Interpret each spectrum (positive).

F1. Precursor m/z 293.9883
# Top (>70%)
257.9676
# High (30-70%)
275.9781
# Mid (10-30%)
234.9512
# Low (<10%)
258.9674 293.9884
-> Reads as inorganic or metal-containing ion. Retention time: 8.2 min.

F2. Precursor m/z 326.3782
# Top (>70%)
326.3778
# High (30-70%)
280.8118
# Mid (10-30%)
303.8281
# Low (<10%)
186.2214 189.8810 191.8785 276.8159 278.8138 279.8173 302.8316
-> Best ion formula, uncertain: C22H48N+. Retention time: 8.1 min.

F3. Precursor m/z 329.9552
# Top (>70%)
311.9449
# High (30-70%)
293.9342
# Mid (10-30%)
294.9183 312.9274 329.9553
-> Reads as inorganic or metal-containing ion. Retention time: 9.0 min.

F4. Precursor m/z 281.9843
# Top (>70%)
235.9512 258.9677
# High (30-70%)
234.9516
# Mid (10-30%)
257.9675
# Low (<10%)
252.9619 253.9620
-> Reads as inorganic or metal-containing ion. Retention time: 8.3 min.

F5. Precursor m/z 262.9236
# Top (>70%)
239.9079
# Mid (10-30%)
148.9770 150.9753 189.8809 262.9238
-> Reads as inorganic or metal-containing ion. Retention time: 8.2 min.

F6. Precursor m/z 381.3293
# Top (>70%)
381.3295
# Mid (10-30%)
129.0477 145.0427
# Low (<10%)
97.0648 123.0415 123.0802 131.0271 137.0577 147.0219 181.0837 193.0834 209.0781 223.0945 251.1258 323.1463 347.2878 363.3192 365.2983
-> Losses from the precursor: H2O to 363.3192. Small ions: 97.0648 C6H9O+. Formula: undetermined. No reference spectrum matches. Retention time: 8.0 min.

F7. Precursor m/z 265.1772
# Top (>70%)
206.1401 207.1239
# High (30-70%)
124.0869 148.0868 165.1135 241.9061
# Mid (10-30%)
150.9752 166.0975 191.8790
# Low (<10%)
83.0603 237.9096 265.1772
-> Small ions: 166.0975 C8H12N3O+, 165.1135 C8H13N4+, 148.0868 C8H10N3+, 124.0869 C6H10N3+. Ranked ion formulas (unconfirmed): C12H21N6O+, score 0.15. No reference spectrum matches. Retention time: 8.1 min.

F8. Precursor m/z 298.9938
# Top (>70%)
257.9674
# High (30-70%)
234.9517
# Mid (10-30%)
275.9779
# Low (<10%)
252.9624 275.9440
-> Reads as inorganic or metal-containing ion. Retention time: 8.2 min.

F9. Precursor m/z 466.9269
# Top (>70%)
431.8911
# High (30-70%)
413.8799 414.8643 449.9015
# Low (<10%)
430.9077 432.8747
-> Reads as inorganic or metal-containing ion. Retention time: 8.6 min.

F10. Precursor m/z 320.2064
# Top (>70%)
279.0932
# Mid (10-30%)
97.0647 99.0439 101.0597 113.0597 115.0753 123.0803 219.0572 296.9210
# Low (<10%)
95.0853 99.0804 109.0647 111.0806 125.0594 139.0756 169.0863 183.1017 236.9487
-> Best ion formula, uncertain: C15H30NO6+. The call may need more than this one scan. Much of the strong signal is not assigned to this ion. Retention time: 8.2 min.

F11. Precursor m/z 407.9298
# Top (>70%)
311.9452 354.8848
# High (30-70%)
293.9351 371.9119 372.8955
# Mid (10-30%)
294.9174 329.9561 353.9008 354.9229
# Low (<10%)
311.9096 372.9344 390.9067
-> Reads as inorganic or metal-containing ion. Retention time: 8.5 min.

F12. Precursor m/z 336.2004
# Top (>70%)
97.0648 [C6H9O+] 101.0597 [C5H9O2+] 115.0753 [C6H11O2+] 123.0803 295.1158
# High (30-70%)
99.0440 [C5H7O2+] 109.0648 [C7H9O+] 125.0597 [C7H9O2+] 169.0858 [C9H13O3+ (loss of C6H17NO4)]
# Mid (10-30%)
85.0285 [C4H5O2+] 95.0855 [C7H11+] 111.0441 [C6H7O2+] 113.0596 [C6H9O2+] 157.0859 [C8H13O3+ (loss of C7H17NO4)] 295.1513
# Low (<10%)
99.0803 [C6H11O+] 111.0803 [C7H11O+] 203.0909 [C9H15O5+ (loss of C6H15NO2)]
-> Best ion formula, uncertain: C15H30NO7+. Another ion of the same compound would help confirm this. Retention time: 8.0 min.

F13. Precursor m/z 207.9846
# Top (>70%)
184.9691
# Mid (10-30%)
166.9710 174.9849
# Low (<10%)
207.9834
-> Reads as inorganic or metal-containing ion. Retention time: 8.3 min.

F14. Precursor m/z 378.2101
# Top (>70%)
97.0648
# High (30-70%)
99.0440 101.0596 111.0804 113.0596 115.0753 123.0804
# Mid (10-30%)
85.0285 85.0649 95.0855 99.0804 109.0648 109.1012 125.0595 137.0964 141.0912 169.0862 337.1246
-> Ranked ion formulas (unconfirmed): C21H32NO3S+, score 0.84. The first would be C21H31NO3S as [M+H]+. Assuming C21H32NO3S+: assigned ions: 169.0862 C9H13O3+, 141.0912 C8H13O2+, 125.0595 C7H9O2+, 115.0753 C6H11O2+, 113.0596 C6H9O2+, 111.0804 C7H11O+, 109.1012 C8H13+, 109.0648 C7H9O+, 101.0596 C5H9O2+, 99.0804 C6H11O+, 99.0440 C5H7O2+, 97.0648 C6H9O+, 95.0855 C7H11+, 85.0649 C5H9O+, 85.0285 C4H5O2+. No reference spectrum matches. Retention time: 8.0 min.

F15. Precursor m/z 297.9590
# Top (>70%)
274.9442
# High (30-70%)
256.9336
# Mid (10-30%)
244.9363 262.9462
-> Reads as inorganic or metal-containing ion. Retention time: 9.0 min.

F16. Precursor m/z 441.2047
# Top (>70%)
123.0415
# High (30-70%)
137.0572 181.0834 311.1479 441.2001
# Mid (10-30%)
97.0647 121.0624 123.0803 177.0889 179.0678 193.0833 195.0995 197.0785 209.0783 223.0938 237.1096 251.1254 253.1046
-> Reads as magnesium adduct ion (MgC17H34N2O8Na+). Retention time: 8.0 min.

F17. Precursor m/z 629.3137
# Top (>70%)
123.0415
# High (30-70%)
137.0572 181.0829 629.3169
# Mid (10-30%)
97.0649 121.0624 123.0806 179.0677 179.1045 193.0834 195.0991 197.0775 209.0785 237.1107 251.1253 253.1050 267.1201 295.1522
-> Small ions: 97.0649 C6H9O+. Formula: undetermined. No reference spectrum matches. Retention time: 7.9 min.

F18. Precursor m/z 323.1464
# Top (>70%)
323.1470 [C15H24NaO6+ (precursor)]
# Mid (10-30%)
193.0835 [C9H14NaO3+ (loss of C6H10O3)] 209.0785 [C9H14NaO4+ (loss of C6H10O2)] 265.1046 [C12H18NaO5+ (loss of C3H6O)]
# Low (<10%)
95.0855 [C7H11+] 97.0648 [C6H9O+] 109.0647 [C7H9O+] 109.1012 [C8H13+] 123.0415 123.0804 137.0573 [C6H10NaO2+ (loss of C9H14O4)] 137.0959 177.0886 [C9H14NaO2+ (loss of C6H10O4)] 179.0680 [C8H12NaO3+ (loss of C7H12O3)] 191.0682 [C9H12NaO3+ (loss of C6H12O3)] 235.1299 [C12H20NaO3+ (loss of C3H4O3)] 249.1100 [C12H18NaO4+ (loss of C3H6O2)] 263.1261 [C13H20NaO4+ (loss of C2H4O2)]
-> C15H24NaO6+; most likely C15H24O6 as [M+Na]+. No structure assigned. Retention time: 8.0 min.

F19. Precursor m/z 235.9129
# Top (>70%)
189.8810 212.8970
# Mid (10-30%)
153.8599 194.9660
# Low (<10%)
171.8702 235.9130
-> Reads as inorganic or metal-containing ion. Retention time: 8.3 min.

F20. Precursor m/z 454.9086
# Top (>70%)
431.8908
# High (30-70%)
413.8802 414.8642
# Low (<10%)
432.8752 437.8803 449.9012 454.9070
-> Reads as inorganic or metal-containing ion. Retention time: 8.2 min.

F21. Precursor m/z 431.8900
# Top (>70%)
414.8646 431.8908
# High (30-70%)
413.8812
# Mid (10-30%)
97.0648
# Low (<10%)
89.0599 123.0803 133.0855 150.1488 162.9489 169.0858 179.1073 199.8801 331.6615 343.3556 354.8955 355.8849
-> Reads as inorganic or metal-containing ion. Retention time: 8.3 min.

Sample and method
Instrument: Q Exactive
Preparation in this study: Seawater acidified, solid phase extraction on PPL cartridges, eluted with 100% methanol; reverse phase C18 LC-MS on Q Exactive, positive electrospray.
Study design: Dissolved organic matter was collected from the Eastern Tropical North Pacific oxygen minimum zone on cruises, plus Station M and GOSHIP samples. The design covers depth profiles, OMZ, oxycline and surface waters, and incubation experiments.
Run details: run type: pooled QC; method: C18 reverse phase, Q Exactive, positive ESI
Dataset: Lab ETNP 2017 and 2018
Keywords: DOM, marine metabolomes
